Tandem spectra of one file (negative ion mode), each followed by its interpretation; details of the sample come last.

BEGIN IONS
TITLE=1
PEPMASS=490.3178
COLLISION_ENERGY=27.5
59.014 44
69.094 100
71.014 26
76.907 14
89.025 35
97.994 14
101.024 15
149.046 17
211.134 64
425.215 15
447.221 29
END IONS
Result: Tentative composition C28H44NO6-.
Peak assignments: 59.014 = C2H3O2- | 71.014 = C3H3O2- | 89.025 = C3H5O3- | 101.024 = C4H5O3- | 149.046 = C5H9O5- | 211.134 = C12H19O3-

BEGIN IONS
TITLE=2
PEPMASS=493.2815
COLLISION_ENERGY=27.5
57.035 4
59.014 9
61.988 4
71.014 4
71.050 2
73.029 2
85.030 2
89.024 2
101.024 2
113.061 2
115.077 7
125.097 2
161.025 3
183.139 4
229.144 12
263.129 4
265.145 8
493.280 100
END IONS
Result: Tentative composition C27H41O8-.
Peak assignments: 57.035 = C3H5O- | 59.014 = C2H3O2- | 71.014 = C3H3O2- | 71.050 = C4H7O- | 73.029 = C3H5O2- | 85.030 = C4H5O2- | 89.024 = C3H5O3- | 101.024 = C4H5O3- | 113.061 = C6H9O2- | 115.077 = C6H11O2- | 125.097 = C8H13O- | 161.025 = C9H5O3- | 183.139 = C11H19O2- | 229.144 = C12H21O4- | 263.129 = C15H19O4- | 265.145 = C15H21O4- | 493.280 = C27H41O8- precursor

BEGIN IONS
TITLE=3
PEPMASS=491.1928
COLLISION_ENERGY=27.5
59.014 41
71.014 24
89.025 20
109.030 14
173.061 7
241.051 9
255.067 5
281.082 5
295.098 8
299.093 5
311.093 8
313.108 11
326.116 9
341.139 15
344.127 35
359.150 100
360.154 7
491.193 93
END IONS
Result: [M-H]- of C25H32O10; a weak lead is Schizandriside, COc1cc(C2c3cc(O)c(OC)cc3CC(CO)C2COC2OCC(O)C(O)C2O)ccc1O or something close to it. Likely class: Lignan glycosides.
Peak assignments: 59.014 = C2H3O2- | 71.014 = C3H3O2- | 89.025 = C3H5O3- | 109.030 = C6H5O2- | 173.061 = C11H9O2- | 241.051 = C14H9O4- | 255.067 = C15H11O4- | 281.082 = C17H13O4- | 295.098 = C18H15O4- | 299.093 = C17H15O5- | 311.093 = C18H15O5- | 313.108 = C18H17O5- | 341.139 = C20H21O5- | 344.127 = C19H20O6-• | 359.150 = C20H23O6- | 491.193 = C25H31O10- precursor
Chance of each structure for C25H32O10 [M-H]-: 20% Schizandriside, COc1cc(C2c3cc(O)c(OC)cc3CC(CO)C2COC2OCC(O)C(O)C2O)ccc1O | 6% Isolariciresinol 9'-O-arabinofuranoside, COc1cc(C2c3cc(O)c(OC)cc3CC(CO)C2COC2OC(CO)C(O)C2O)ccc1O | 74% other

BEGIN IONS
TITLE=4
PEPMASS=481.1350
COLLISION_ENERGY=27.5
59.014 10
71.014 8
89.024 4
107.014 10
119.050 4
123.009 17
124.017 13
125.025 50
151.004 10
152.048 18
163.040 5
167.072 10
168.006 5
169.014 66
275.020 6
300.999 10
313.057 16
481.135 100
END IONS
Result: [M-H]- of C22H26O12; a weak lead is COc1cc(CCO)ccc1OC1OC(COC(=O)c2cc(O)c(O)c(O)c2)C(O)C(O)C1O or something close to it.
Peak assignments: 59.014 = C2H3O2- | 71.014 = C3H3O2- | 89.024 = C3H5O3- | 119.050 = C8H7O- | 124.017 = C6H4O3-• | 125.025 = C6H5O3- | 152.048 = C8H8O3-• | 163.040 = C9H7O3- | 167.072 = C9H11O3- | 169.014 = C7H5O5- | 275.020 = C13H7O7- | 313.057 = C13H13O9- | 481.135 = C22H25O12- precursor
Chance of each structure for C22H26O12 [M-H]-: 36% COc1cc(CCO)ccc1OC1OC(COC(=O)c2cc(O)c(O)c(O)c2)C(O)C(O)C1O | 64% other

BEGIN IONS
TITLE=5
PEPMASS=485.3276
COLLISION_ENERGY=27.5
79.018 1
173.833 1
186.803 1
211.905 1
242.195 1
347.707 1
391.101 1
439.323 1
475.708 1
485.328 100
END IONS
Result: Tentative composition C30H45O5-.

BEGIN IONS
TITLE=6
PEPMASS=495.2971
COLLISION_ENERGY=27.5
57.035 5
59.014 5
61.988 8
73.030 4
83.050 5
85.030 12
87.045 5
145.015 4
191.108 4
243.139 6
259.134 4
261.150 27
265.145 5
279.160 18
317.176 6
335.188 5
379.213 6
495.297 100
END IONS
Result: Tentative composition C27H43O8-.
Peak assignments: 57.035 = C3H5O- | 59.014 = C2H3O2- | 73.030 = C3H5O2- | 83.050 = C5H7O- | 85.030 = C4H5O2- | 87.045 = C4H7O2- | 145.015 = C5H5O5- | 191.108 = C12H15O2- | 243.139 = C16H19O2- | 259.134 = C16H19O3- | 261.150 = C16H21O3- | 265.145 = C15H21O4- | 279.160 = C16H23O4- | 317.176 = C19H25O4- | 335.188 = C19H27O5- | 379.213 = C21H31O6- | 495.297 = C27H43O8- precursor

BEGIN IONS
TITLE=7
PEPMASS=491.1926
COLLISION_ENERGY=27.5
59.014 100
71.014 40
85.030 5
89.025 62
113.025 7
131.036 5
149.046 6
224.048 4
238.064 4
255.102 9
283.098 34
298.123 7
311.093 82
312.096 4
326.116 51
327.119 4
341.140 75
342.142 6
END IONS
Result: [M-H]- of C25H32O10; a weak lead is COc1cc(C2Oc3c(OC)cc(CCCO)cc3C2COC2OCC(O)C(O)C2O)ccc1O or something close to it.
Peak assignments: 59.014 = C2H3O2- | 71.014 = C3H3O2- | 85.030 = C4H5O2- | 89.025 = C3H5O3- | 113.025 = C5H5O3- | 131.036 = C5H7O4- | 149.046 = C5H9O5- | 255.102 = C16H15O3- | 283.098 = C17H15O4- | 311.093 = C18H15O5- | 326.116 = C19H18O5-• | 341.140 = C20H21O5-
Chance of each structure for C25H32O10 [M-H]-: 38% COc1cc(C2Oc3c(OC)cc(CCCO)cc3C2COC2OCC(O)C(O)C2O)ccc1O | 4% Schizandriside, COc1cc(C2c3cc(O)c(OC)cc3CC(CO)C2COC2OCC(O)C(O)C2O)ccc1O | 3% COc1cc(C2Oc3c(OC)cc(CCCO)cc3C2COC2OC(CO)C(O)C2O)ccc1O | 55% other

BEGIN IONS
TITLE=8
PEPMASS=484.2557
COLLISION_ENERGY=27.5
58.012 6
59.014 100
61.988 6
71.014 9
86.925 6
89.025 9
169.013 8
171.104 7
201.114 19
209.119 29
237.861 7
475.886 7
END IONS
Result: Candidate ion formulas, none certain: C24H38NO9- (score 0.76, explains 64%). Top candidate: [M-H]- of C24H39NO9. Under C24H38NO9-: peaks explained: 209.119 C12H17O3-, 201.114 C10H17O4-, 171.104 C9H15O3-, 89.025 C3H5O3-, 71.014 C3H3O2-, 59.014 C2H3O2-.

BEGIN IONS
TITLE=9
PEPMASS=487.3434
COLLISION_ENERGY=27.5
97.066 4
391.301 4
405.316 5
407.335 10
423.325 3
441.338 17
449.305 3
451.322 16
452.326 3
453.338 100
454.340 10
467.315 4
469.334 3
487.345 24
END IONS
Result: Ion formula C30H47O5-; adduct and structure open.

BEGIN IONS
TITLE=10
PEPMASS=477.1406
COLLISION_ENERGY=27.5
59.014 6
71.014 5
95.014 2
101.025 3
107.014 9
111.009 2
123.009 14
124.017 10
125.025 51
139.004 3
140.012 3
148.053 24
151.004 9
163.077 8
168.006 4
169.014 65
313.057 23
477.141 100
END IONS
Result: [M-H]- of C23H26O11; a weak lead is C=CCc1ccc(OC2OC(COC(=O)c3cc(O)c(O)c(O)c3)C(O)C(O)C2O)c(OC)c1 or something close to it. Likely class: Organooxygen compounds.
Peak assignments: 59.014 = C2H3O2- | 71.014 = C3H3O2- | 101.025 = C4H5O3- | 124.017 = C6H4O3-• | 125.025 = C6H5O3- | 148.053 = C9H8O2-• | 163.077 = C10H11O2- | 169.014 = C7H5O5- | 313.057 = C13H13O9- | 477.141 = C23H25O11- precursor
Chance of each structure for C23H26O11 [M-H]-: 40% C=CCc1ccc(OC2OC(COC(=O)c3cc(O)c(O)c(O)c3)C(O)C(O)C2O)c(OC)c1 | 60% other

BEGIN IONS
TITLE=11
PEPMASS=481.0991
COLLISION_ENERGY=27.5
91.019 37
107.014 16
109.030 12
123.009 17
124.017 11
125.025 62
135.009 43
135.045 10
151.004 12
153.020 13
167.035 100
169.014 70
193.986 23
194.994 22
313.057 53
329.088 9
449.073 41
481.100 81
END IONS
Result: [M-H]- of C21H22O13; a weak lead is COc1cc(C(=O)O)ccc1OC1OC(COC(=O)c2cc(O)c(O)c(O)c2)C(O)C(O)C1O or something close to it.
Peak assignments: 109.030 = C6H5O2- | 124.017 = C6H4O3-• | 125.025 = C6H5O3- | 135.045 = C8H7O2- | 153.020 = C7H5O4- | 167.035 = C8H7O4- | 169.014 = C7H5O5- | 313.057 = C13H13O9- | 329.088 = C14H17O9- | 449.073 = C20H17O12- | 481.100 = C21H21O13- precursor
Chance of each structure for C21H22O13 [M-H]-: 40% COc1cc(C(=O)O)ccc1OC1OC(COC(=O)c2cc(O)c(O)c(O)c2)C(O)C(O)C1O | 7% COc1cc(C(=O)OC2OC(COC(=O)c3cc(O)c(O)c(O)c3)C(O)C(O)C2O)ccc1O | 53% other

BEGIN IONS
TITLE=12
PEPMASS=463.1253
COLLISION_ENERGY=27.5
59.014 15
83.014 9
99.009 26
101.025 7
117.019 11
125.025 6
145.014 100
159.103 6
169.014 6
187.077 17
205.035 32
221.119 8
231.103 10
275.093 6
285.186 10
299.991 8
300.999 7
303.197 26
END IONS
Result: Likely formula C22H24O11 ([M-H]-, ion C22H23O11-).
Peak assignments: 59.014 = C2H3O2- | 83.014 = C4H3O2- | 99.009 = C4H3O3- | 101.025 = C4H5O3- | 117.019 = C4H5O4- | 125.025 = C6H5O3- | 145.014 = C5H5O5- | 159.103 = C8H15O3- | 169.014 = C7H5O5- | 187.077 = C12H11O2- | 205.035 = C7H9O7- | 221.119 = C13H17O3- | 231.103 = C14H15O3- | 275.093 = C15H15O5-

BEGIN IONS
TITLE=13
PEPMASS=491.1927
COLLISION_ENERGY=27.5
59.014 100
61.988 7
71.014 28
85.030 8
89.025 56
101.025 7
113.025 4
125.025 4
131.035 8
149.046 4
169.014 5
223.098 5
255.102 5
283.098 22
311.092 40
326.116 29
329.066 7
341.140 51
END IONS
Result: [M-H]- of C25H32O10; a weak lead is COc1cc(C2Oc3c(OC)cc(CCCO)cc3C2COC2OCC(O)C(O)C2O)ccc1O or something close to it.
Peak assignments: 59.014 = C2H3O2- | 71.014 = C3H3O2- | 85.030 = C4H5O2- | 89.025 = C3H5O3- | 101.025 = C4H5O3- | 131.035 = C5H7O4- | 149.046 = C5H9O5- | 169.014 = C7H5O5- | 223.098 = C12H15O4- | 255.102 = C16H15O3- | 283.098 = C17H15O4- | 311.092 = C18H15O5- | 326.116 = C19H18O5-• | 329.066 = C17H13O7- | 341.140 = C20H21O5-
Chance of each structure for C25H32O10 [M-H]-: 38% COc1cc(C2Oc3c(OC)cc(CCCO)cc3C2COC2OCC(O)C(O)C2O)ccc1O | 4% Schizandriside, COc1cc(C2c3cc(O)c(OC)cc3CC(CO)C2COC2OCC(O)C(O)C2O)ccc1O | 3% COc1cc(C2Oc3c(OC)cc(CCCO)cc3C2COC2OC(CO)C(O)C2O)ccc1O | 55% other

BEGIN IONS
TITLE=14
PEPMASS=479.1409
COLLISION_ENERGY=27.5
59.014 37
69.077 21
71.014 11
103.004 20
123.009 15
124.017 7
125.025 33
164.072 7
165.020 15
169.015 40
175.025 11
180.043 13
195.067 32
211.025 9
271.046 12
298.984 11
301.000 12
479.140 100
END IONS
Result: Tentative composition C19H27O14-.
Peak assignments: 59.014 = C2H3O2- | 71.014 = C3H3O2- | 103.004 = C3H3O4- | 124.017 = C6H4O3-• | 125.025 = C6H5O3- | 165.020 = C8H5O4- | 169.015 = C7H5O5- | 175.025 = C6H7O6- | 180.043 = C9H8O4-• | 195.067 = C10H11O4- | 211.025 = C9H7O6- | 271.046 = C11H11O8- | 479.140 = C19H27O14- precursor

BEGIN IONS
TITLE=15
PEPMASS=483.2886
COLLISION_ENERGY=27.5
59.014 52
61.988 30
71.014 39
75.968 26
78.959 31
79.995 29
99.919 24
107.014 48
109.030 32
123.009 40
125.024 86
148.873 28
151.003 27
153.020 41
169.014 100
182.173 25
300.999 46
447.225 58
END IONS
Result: Small ions: 125.024 C6H5O3-, 109.030 C6H5O2-, 71.014 C3H3O2-, 59.014 C2H3O2-.

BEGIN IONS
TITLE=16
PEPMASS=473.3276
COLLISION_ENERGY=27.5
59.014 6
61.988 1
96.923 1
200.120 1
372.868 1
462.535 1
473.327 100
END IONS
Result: Tentative composition C29H45O5-.
Peak assignments: 59.014 = C2H3O2- | 473.327 = C29H45O5- precursor

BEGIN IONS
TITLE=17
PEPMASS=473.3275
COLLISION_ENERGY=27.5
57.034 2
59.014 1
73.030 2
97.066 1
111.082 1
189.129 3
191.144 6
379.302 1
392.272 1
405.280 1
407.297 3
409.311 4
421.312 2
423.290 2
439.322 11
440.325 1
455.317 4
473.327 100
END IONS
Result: Likely formula C29H46O5 ([M-H]-, ion C29H45O5-).
Peak assignments: 57.034 = C3H5O- | 59.014 = C2H3O2- | 73.030 = C3H5O2- | 97.066 = C6H9O- | 111.082 = C7H11O- | 189.129 = C13H17O- | 191.144 = C13H19O- | 379.302 = C27H39O- | 392.272 = C27H36O2-• | 405.280 = C28H37O2- | 407.297 = C28H39O2- | 409.311 = C28H41O2- | 423.290 = C28H39O3- | 455.317 = C29H43O4- | 473.327 = C29H45O5- precursor

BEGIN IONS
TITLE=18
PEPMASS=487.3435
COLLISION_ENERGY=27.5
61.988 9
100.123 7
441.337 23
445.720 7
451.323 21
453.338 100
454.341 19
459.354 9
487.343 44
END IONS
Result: Ion formula C30H47O5-; adduct and structure open.

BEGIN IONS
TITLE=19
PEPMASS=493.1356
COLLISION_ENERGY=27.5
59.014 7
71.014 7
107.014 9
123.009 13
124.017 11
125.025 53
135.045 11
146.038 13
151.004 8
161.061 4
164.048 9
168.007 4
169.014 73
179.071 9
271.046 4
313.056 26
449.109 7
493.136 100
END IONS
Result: [M-H]- of C23H26O12; a weak lead is COc1cc(C=CCO)ccc1OC1OC(COC(=O)c2cc(O)c(O)c(O)c2)C(O)C(O)C1O or something close to it.
Peak assignments: 59.014 = C2H3O2- | 71.014 = C3H3O2- | 124.017 = C6H4O3-• | 125.025 = C6H5O3- | 135.045 = C8H7O2- | 146.038 = C9H6O2-• | 161.061 = C10H9O2- | 164.048 = C9H8O3-• | 169.014 = C7H5O5- | 179.071 = C10H11O3- | 271.046 = C11H11O8- | 313.056 = C13H13O9- | 449.109 = C21H21O11- | 493.136 = C23H25O12- precursor
Chance of each structure for C23H26O12 [M-H]-: 29% COc1cc(C=CCO)ccc1OC1OC(COC(=O)c2cc(O)c(O)c(O)c2)C(O)C(O)C1O | 14% pimentol, C=CCc1cc(OC)c(O)c(OC2OC(COC(=O)c3cc(O)c(O)c(O)c3)C(O)C(O)C2O)c1 | 57% other

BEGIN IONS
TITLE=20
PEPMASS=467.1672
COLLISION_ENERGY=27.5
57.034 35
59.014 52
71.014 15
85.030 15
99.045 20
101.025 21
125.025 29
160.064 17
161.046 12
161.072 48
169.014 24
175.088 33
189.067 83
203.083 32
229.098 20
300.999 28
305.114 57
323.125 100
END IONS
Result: Tentative composition C21H27N2O10-.
Peak assignments: 57.034 = C3H5O- | 59.014 = C2H3O2- | 71.014 = C3H3O2- | 85.030 = C4H5O2- | 99.045 = C5H7O2- | 101.025 = C4H5O3- | 125.025 = C6H5O3- | 160.064 = C9H8N2O-• | 161.046 = C6H9O5- | 161.072 = C9H9N2O- | 169.014 = C7H5O5- | 175.088 = C10H11N2O- | 189.067 = C10H9N2O2- | 203.083 = C11H11N2O2- | 229.098 = C13H13N2O2- | 305.114 = C15H17N2O5- | 323.125 = C15H19N2O6-

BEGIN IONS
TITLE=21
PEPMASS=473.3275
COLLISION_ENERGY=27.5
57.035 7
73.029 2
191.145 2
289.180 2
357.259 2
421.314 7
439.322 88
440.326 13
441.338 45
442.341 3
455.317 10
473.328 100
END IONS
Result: Likely formula C29H46O5 ([M-H]-, ion C29H45O5-).

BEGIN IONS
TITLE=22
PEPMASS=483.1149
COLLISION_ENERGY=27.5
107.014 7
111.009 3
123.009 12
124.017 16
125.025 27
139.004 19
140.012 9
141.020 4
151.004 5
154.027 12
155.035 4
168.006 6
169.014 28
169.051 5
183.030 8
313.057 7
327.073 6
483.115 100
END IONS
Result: [M-H]- of C21H24O13; a weak lead is COc1cc(OC2OC(COC(=O)c3cc(O)c(O)c(O)c3)C(O)C(O)C2O)cc(O)c1OC or something close to it. Likely class: Organooxygen compounds.
Peak assignments: 111.009 = C5H3O3- | 124.017 = C6H4O3-• | 125.025 = C6H5O3- | 140.012 = C6H4O4-• | 141.020 = C6H5O4- | 154.027 = C7H6O4-• | 155.035 = C7H7O4- | 168.006 = C7H4O5-• | 169.014 = C7H5O5- | 169.051 = C8H9O4- | 183.030 = C8H7O5- | 313.057 = C13H13O9- | 327.073 = C14H15O9- | 483.115 = C21H23O13- precursor
Chance of each structure for C21H24O13 [M-H]-: 8% COc1cc(OC2OC(COC(=O)c3cc(O)c(O)c(O)c3)C(O)C(O)C2O)cc(O)c1OC | 3% COc1cc(OC2OC(COC(=O)c3cc(O)c(O)c(O)c3)C(O)C(O)C2O)cc(OC)c1O | 89% other

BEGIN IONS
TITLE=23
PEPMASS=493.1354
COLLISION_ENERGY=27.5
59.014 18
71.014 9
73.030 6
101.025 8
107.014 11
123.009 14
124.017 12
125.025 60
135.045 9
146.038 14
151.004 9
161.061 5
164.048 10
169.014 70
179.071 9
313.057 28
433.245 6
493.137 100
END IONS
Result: [M-H]- of C23H26O12; a weak lead is COc1cc(C=CCO)ccc1OC1OC(COC(=O)c2cc(O)c(O)c(O)c2)C(O)C(O)C1O or something close to it.
Peak assignments: 59.014 = C2H3O2- | 71.014 = C3H3O2- | 73.030 = C3H5O2- | 101.025 = C4H5O3- | 124.017 = C6H4O3-• | 125.025 = C6H5O3- | 135.045 = C8H7O2- | 146.038 = C9H6O2-• | 161.061 = C10H9O2- | 164.048 = C9H8O3-• | 169.014 = C7H5O5- | 179.071 = C10H11O3- | 313.057 = C13H13O9- | 493.137 = C23H25O12- precursor
Chance of each structure for C23H26O12 [M-H]-: 29% COc1cc(C=CCO)ccc1OC1OC(COC(=O)c2cc(O)c(O)c(O)c2)C(O)C(O)C1O | 14% pimentol, C=CCc1cc(OC)c(O)c(OC2OC(COC(=O)c3cc(O)c(O)c(O)c3)C(O)C(O)C2O)c1 | 57% other

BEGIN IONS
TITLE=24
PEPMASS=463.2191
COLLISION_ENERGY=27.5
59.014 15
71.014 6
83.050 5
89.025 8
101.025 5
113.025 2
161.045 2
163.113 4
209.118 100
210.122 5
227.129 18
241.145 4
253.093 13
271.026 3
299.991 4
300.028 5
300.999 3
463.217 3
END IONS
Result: Likely formula C21H36O11 ([M-H]-, ion C21H35O11-).
Peak assignments: 59.014 = C2H3O2- | 71.014 = C3H3O2- | 83.050 = C5H7O- | 89.025 = C3H5O3- | 101.025 = C4H5O3- | 209.118 = C12H17O3- | 227.129 = C12H19O4- | 241.145 = C13H21O4- | 253.093 = C9H17O8- | 463.217 = C21H35O11- precursor

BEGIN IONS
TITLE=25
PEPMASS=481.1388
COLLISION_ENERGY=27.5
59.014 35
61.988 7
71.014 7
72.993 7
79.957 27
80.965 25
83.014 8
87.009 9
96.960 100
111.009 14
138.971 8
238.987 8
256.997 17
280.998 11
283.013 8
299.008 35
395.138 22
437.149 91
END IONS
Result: Likely formula C19H30O12S ([M-H]-, ion C19H29O12S-).
Peak assignments: 59.014 = C2H3O2- | 71.014 = C3H3O2- | 72.993 = C2HO3- | 80.965 = HO3S- | 83.014 = C4H3O2- | 87.009 = C3H3O3- | 96.960 = HO4S- | 111.009 = C5H3O3- | 138.971 = C2H3O5S- | 238.987 = C6H7O8S- | 256.997 = C6H9O9S- | 280.998 = C8H9O9S- | 283.013 = C8H11O9S- | 299.008 = C8H11O10S- | 395.138 = C16H27O9S- | 437.149 = C18H29O10S-

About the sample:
Species named by the depositors: Stachyurus yunnanensis
MS platform: Q Exactive
Project: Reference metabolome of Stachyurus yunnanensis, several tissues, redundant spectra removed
